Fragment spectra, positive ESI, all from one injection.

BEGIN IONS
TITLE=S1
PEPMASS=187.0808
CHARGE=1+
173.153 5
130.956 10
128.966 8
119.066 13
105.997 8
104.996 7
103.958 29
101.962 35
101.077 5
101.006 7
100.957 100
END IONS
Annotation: Reads as inorganic or metal-containing ion. Retention 30.8 min.

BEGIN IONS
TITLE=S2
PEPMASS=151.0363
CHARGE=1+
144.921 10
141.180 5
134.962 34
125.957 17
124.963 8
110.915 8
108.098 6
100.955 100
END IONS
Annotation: Reads as inorganic or metal-containing ion. A better scan would help confirm this. Retention 30.5 min.

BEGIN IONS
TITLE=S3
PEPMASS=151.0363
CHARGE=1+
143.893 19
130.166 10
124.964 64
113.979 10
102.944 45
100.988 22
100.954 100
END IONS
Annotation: Reads as inorganic or metal-containing ion. Retention 30.9 min.

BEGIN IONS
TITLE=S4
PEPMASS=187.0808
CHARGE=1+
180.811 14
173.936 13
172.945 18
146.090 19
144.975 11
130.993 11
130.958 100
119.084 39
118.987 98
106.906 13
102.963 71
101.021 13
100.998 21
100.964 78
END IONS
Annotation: Reads as inorganic or metal-containing ion. A better scan would help confirm this. Retention 30.9 min.

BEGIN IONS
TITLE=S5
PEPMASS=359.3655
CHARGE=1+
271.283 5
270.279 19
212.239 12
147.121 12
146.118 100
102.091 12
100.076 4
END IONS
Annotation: Formula candidates: C21H47N2O2+ (37% of fragment height). Retention 31.8 min.

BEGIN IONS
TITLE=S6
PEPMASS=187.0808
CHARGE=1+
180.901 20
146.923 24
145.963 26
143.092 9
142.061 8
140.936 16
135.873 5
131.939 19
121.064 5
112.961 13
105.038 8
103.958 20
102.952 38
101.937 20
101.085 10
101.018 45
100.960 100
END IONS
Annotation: Reads as inorganic or metal-containing ion. A better scan would help confirm this. Retention 30.7 min.

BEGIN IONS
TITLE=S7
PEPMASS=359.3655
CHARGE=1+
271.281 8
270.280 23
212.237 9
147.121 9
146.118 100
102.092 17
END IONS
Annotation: Formula candidates: C21H47N2O2+ (42% of fragment height). Retention 31.4 min.

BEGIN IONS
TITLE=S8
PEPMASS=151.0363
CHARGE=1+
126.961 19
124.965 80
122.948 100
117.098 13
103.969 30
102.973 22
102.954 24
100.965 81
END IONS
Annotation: Reads as inorganic or metal-containing ion. A better scan would help confirm this. Retention 31.9 min.

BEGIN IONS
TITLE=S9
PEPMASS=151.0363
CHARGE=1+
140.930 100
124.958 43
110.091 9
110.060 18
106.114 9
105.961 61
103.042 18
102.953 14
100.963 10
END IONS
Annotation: Reads as inorganic or metal-containing ion. A better scan would help confirm this. Retention 30.6 min.

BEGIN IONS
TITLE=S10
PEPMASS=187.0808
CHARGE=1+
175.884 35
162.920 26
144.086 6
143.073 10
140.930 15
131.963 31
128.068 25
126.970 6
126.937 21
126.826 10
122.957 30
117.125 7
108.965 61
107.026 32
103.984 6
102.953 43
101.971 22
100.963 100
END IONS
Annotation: Reads as inorganic or metal-containing ion. A better scan would help confirm this. Retention 31.0 min.

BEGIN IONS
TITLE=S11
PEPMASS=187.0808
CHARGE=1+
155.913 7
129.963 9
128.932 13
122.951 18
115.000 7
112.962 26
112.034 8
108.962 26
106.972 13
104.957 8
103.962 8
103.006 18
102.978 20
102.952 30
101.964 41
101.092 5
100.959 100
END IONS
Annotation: Reads as inorganic or metal-containing ion. A better scan would help confirm this. Retention 31.0 min.

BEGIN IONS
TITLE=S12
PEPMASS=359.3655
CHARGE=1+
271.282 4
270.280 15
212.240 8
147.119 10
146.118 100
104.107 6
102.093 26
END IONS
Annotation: Formula candidates: C21H47N2O2+ (34% of fragment height). Retention 32.0 min.

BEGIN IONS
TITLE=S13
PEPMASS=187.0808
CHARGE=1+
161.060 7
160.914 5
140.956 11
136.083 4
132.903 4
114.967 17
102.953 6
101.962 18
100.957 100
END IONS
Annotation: Reads as inorganic or metal-containing ion. Retention 31.1 min.

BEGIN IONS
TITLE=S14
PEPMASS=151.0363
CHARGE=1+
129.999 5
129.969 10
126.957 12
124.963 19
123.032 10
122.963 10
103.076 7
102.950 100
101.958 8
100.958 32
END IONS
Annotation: Reads as inorganic or metal-containing ion. Retention 31.2 min.

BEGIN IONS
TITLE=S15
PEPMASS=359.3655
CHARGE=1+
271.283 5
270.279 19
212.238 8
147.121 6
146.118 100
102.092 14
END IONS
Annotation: Formula candidates: C21H47N2O2+ (45% of fragment height). Retention 31.7 min.

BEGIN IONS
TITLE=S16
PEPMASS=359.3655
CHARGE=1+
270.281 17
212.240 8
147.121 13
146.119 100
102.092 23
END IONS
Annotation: Formula candidates: C21H47N2O2+ (30% of fragment height). Retention 31.6 min.

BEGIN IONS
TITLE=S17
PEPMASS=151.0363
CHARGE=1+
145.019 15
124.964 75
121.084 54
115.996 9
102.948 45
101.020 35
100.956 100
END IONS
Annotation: Reads as inorganic or metal-containing ion. Retention 31.1 min.

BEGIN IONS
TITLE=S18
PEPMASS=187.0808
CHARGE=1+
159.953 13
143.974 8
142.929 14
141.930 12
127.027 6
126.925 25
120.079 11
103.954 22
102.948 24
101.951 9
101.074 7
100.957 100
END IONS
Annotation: Reads as inorganic or metal-containing ion. A better scan would help confirm this. Retention 30.6 min.

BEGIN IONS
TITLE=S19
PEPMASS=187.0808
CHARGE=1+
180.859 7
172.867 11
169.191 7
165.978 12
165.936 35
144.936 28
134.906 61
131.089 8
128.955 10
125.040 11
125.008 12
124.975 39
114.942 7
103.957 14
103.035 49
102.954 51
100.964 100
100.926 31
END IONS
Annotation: Reads as inorganic or metal-containing ion. A better scan would help confirm this. Retention 31.3 min.

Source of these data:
Instrument: 6530 QTOF/MS
Run type: blank
Dataset: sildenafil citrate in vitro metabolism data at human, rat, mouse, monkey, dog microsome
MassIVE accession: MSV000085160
